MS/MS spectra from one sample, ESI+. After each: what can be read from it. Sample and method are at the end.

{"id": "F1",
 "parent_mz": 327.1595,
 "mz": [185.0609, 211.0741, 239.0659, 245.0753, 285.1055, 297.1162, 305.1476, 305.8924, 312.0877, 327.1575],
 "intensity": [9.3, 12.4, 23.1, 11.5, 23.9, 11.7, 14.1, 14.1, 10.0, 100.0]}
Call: The ion is C20H23O4+. This scan alone may not settle the call. tR 225 s.

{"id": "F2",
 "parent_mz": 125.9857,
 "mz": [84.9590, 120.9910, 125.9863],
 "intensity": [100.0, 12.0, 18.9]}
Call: Likely calcium adduct ion: CaC3H4NO2+. This scan alone may not settle the call. Confidence 0.88. tR 226 s.

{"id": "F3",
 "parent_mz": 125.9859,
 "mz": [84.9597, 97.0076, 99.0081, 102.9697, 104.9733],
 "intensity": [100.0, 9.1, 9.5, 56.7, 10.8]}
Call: Likely calcium adduct ion: CaC3H4NO2+. This scan alone may not settle the call. Confidence 0.86. tR 228 s.

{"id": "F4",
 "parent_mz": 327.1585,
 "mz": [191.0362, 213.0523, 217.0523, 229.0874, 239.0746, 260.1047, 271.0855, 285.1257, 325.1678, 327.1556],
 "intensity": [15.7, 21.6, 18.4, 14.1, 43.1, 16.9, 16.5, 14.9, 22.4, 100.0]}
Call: Ion formula probably C20H23O4+. Much of the strong signal is not assigned to this ion. tR 228 s.

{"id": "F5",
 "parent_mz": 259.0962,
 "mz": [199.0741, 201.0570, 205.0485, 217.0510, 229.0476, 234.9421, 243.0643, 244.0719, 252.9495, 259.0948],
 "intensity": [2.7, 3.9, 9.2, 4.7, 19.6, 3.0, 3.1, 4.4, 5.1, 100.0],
 "ion": ["C13H11O2+", "", "C11H9O4+", "C12H9O4+", "C13H9O4+", "", "C14H11O4+", "", "", "C15H15O4+ (precursor)"]}
Call: Ion C15H15O4+, likely [M+H]+ of C15H14O4; structure open. Confidence 0.77. tR 229 s.
Chance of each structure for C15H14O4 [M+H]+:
- 4-methoxy-8,8-dimethylpyrano[2,3-f]chromen-2-one, COc1cc(=O)oc2c3c(ccc12)OC(C)(C)C=C3 (14%)
- 5-Methoxyseselin, COc1cc2c(c3oc(=O)ccc13)C=CC(C)(C)O2 (11%)
- Alloxanthoxyletin, COc1cc2oc(=O)ccc2c2c1C=CC(C)(C)O2 (6%)
- 5-methoxy-2,2-dimethylpyrano[3,2-h]chromen-9-one, COc1cc2ccc(=O)oc2c2c1C=CC(C)(C)O2 (4%)
- none of these (65%)

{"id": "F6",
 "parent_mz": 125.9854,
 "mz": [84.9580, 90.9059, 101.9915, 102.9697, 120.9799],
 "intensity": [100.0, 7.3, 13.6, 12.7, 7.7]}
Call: Likely calcium adduct ion: CaC3H4NO2+. Confidence 0.89. tR 231 s.

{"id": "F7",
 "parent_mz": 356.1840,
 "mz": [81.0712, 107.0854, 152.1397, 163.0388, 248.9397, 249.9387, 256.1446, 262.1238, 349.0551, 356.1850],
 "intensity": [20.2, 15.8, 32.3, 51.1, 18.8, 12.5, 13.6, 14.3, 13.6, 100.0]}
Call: Ion formula probably C21H26NO4+. This scan alone may not settle the call. tR 231 s.

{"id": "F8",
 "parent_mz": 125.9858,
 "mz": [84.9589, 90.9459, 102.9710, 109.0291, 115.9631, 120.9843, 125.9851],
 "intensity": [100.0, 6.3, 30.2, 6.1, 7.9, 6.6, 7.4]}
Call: Likely calcium adduct ion: CaC3H4NO2+. Confidence 0.65. tR 240 s.

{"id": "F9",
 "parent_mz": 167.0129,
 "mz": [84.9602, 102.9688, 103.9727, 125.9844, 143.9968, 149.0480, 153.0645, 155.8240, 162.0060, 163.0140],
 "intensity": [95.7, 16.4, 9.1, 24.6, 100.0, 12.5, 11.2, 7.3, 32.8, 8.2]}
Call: Reads as inorganic or metal-containing ion. Confidence 0.80. tR 244 s.

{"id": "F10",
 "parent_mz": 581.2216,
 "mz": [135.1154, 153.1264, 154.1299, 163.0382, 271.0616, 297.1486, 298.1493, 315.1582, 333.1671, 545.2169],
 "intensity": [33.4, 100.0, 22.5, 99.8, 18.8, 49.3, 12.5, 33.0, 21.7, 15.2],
 "ion": ["C10H15+", "C10H17O+", "", "C9H7O3+", "C15H11O5+", "C19H21O3+", "", "C19H23O4+", "C19H25O5+", ""]}
Call: Ion formula probably C28H37O13+. Confidence 0.84. tR 247 s.

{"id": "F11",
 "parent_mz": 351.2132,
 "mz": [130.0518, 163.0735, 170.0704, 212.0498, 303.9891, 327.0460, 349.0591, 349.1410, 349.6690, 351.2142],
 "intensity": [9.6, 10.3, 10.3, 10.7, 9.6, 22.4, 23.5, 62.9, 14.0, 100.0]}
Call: Ion formula probably C18H32NaO5+. Another ion of the same compound would help confirm this. tR 247 s.

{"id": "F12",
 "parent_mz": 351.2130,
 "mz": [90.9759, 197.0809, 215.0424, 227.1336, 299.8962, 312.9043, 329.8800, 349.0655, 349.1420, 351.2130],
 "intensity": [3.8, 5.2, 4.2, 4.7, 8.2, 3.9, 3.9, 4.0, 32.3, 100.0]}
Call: The ion is C18H32NaO5+. Another ion of the same compound would help confirm this. tR 248 s.

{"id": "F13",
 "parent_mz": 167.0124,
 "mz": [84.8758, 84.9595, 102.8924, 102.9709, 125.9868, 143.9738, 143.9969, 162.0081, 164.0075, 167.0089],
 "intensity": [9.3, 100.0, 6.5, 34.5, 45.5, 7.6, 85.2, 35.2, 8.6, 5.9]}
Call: Reads as inorganic or metal-containing ion. Confidence 0.80. tR 248 s.

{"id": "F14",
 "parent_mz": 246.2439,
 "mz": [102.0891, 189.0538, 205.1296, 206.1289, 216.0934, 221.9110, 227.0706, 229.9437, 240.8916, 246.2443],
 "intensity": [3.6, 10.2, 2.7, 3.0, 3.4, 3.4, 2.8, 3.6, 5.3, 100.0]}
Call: Ion formula probably C14H32NO2+. tR 250 s.

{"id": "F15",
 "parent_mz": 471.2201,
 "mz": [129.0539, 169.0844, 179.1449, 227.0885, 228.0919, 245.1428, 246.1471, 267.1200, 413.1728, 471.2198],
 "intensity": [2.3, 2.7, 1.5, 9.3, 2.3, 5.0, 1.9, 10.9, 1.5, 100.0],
 "ion": ["C6H9O3+", "", "", "C9H16NaO5+", "", "", "", "", "", "C21H36NaO10+ (precursor)"]}
Call: Ion formula probably C21H36NaO10+. This scan alone may not settle the call. Confidence 0.85. tR 252 s.

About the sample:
Organism: Citrus sinensis
MS platform: maXis 4G
Study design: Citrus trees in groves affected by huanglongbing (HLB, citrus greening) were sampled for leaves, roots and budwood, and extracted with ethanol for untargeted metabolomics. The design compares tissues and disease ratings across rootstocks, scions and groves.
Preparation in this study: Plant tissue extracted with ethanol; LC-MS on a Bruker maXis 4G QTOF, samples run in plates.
Run details: strain: Ruby Red; material: Leaf; health: Sick; hlb disease rating: 4.5; genotype: rootstock: 897 (Cleo x Flying Dragon Trifoliate)
Dataset: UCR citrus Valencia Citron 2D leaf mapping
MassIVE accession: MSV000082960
